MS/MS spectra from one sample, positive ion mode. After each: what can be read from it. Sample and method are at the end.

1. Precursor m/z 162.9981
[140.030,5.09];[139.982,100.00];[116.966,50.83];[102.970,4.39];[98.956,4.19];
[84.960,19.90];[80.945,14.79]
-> Reads as inorganic or metal-containing ion. Retention 66 s.

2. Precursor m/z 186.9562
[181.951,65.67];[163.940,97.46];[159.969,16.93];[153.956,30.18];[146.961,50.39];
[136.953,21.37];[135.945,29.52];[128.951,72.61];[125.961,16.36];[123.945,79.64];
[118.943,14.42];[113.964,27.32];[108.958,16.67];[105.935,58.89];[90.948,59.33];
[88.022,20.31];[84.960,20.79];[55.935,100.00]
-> Reads as inorganic or metal-containing ion. Retention 66 s.

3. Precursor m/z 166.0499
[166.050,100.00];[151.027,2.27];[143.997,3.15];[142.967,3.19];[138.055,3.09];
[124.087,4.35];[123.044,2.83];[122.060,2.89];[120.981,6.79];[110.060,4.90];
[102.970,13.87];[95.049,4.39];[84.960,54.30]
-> Probably not a sample metabolite as such: calcium adduct ion, CaC2H12N3O3+. Retention 41 s.

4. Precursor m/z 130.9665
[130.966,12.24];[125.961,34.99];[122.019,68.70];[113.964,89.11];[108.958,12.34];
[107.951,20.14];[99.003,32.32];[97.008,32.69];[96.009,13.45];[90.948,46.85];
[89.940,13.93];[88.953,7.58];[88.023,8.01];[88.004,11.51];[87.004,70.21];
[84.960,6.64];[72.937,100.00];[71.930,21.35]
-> Probably not a sample metabolite as such: iron adduct ion, FeC2H5NO2+. Retention 51 s.

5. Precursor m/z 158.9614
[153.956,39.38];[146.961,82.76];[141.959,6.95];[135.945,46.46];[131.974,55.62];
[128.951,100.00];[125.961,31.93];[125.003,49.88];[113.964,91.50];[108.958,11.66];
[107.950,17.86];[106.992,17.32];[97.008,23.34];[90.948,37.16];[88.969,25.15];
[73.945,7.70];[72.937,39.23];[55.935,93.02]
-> Reads as inorganic or metal-containing ion. Retention 64 s.

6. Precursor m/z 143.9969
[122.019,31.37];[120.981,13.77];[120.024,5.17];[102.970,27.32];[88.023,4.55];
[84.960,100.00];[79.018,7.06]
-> Reads as inorganic or metal-containing ion. Retention 94 s.

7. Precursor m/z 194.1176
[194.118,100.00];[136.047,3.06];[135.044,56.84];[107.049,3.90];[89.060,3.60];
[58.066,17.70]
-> Fragment formulas: 135.044 C8H7O2+, 107.049 C7H7O+, 58.066 C3H8N+. [M]+ of C11H16NO2; a weak lead is (4-carboxyphenyl)methyl-trimethylazanium, C[N+](C)(C)Cc1ccc(C(=O)O)cc1 or something close to it. Retention 66 s.
Chance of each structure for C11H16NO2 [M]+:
- (4-carboxyphenyl)methyl-trimethylazanium, C[N+](C)(C)Cc1ccc(C(=O)O)cc1 0.34
- (3-carboxyphenyl)methyl-trimethylazanium, C[N+](C)(C)Cc1cccc(C(=O)O)c1 0.06
- not listed 0.60

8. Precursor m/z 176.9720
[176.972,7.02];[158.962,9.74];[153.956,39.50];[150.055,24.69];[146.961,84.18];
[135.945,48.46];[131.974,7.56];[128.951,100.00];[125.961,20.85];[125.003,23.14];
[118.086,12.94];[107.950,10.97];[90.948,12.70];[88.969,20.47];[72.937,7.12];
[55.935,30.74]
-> Reads as inorganic or metal-containing ion. Retention 39 s.

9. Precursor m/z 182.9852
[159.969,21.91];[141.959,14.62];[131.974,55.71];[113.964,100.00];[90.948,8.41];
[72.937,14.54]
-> Reads as inorganic or metal-containing ion. Retention 65 s.

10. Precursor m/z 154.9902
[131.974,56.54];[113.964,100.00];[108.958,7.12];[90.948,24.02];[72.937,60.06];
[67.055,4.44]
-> Reads as inorganic or metal-containing ion. Retention 44 s.

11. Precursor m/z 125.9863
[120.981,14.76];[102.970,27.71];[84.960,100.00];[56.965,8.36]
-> Probably not a sample metabolite as such: calcium adduct ion, CaC3H4NO2+. Retention 94 s.

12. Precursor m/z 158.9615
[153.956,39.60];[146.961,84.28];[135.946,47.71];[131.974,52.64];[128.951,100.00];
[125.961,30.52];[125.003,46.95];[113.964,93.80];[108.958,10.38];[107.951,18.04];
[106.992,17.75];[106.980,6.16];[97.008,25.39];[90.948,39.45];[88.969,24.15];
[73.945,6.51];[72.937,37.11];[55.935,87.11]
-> Reads as inorganic or metal-containing ion. Retention 95 s.

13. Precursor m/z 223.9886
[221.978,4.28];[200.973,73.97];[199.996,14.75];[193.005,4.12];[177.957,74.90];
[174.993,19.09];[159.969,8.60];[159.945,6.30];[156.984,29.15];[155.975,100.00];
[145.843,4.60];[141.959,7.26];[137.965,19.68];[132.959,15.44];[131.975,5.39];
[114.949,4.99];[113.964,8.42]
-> Reads as inorganic or metal-containing ion. Retention 66 s.

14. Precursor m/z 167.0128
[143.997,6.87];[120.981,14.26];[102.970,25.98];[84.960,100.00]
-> Reads as inorganic or metal-containing ion. Retention 69 s.

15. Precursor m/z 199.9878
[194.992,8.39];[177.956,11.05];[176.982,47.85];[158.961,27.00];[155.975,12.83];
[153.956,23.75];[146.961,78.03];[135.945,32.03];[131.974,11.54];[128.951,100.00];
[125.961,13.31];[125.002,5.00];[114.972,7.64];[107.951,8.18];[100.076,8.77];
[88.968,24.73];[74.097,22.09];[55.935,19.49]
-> Reads as inorganic or metal-containing ion. Retention 67 s.

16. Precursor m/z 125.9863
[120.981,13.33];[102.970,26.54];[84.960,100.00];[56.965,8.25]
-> Probably not a sample metabolite as such: calcium adduct ion, CaC3H4NO2+. Retention 64 s.

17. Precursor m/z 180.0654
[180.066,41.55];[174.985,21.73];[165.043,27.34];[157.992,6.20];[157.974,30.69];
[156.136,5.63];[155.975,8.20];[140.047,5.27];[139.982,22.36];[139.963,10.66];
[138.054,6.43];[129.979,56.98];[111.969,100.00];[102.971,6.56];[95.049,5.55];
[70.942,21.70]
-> Ion formula C9H10NO3+; adduct and structure open. This scan alone may not settle the call. Much of the strong signal is not assigned to this ion. Retention 89 s.

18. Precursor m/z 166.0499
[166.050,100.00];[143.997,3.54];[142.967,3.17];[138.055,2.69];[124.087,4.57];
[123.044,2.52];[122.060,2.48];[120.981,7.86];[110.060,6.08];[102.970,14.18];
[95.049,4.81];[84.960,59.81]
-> Probably not a sample metabolite as such: calcium adduct ion, CaC2H12N3O3+. Retention 73 s.

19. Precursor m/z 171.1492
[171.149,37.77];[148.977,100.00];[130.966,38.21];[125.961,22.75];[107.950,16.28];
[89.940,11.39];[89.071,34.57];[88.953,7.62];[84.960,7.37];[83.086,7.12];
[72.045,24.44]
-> Assigned ions: 89.071 C3H9N2O+, 83.086 C6H11+, 72.045 C3H6NO+. Ion formula probably C9H19N2O+. Much of the strong signal is not assigned to this ion. Retention 63 s.

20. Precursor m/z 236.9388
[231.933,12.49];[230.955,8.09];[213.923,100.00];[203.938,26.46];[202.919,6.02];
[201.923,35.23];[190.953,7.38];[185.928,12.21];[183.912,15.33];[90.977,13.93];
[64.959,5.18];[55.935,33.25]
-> Reads as inorganic or metal-containing ion. Retention 56 s.

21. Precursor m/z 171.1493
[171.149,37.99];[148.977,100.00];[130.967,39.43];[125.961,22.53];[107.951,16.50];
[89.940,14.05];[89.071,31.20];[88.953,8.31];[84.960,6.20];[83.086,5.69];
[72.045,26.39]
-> Fragment formulas: 89.071 C3H9N2O+, 83.086 C6H11+, 72.045 C3H6NO+. Ion formula probably C9H19N2O+. Much of the strong signal is not assigned to this ion. Retention 93 s.

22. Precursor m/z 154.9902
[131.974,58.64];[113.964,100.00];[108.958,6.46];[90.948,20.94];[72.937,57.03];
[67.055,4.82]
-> Reads as inorganic or metal-containing ion. Retention 74 s.

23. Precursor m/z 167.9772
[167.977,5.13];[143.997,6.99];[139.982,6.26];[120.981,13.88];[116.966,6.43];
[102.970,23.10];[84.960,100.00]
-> Reads as inorganic or metal-containing ion. Retention 83 s.

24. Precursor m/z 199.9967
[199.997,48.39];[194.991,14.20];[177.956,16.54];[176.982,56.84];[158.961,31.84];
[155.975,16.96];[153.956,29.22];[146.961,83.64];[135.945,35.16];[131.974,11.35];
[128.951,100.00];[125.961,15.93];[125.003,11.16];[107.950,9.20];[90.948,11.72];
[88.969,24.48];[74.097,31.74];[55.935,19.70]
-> Reads as inorganic or metal-containing ion. Retention 54 s.

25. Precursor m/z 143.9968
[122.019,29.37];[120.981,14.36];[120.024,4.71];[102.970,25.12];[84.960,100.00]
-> Reads as inorganic or metal-containing ion. Retention 63 s.

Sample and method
Study organism: Homo sapiens
Mass spectrometer: Q Exactive
Preparation in this study: DDA LC-MS/MS on Q Exactive; plasma (NIST SRM 1950) alone or spiked with PEG or swab extract.
Method: DDA, Q Exactive
Dataset: KendrickMassFilter EvaluationDataset PUBLIC
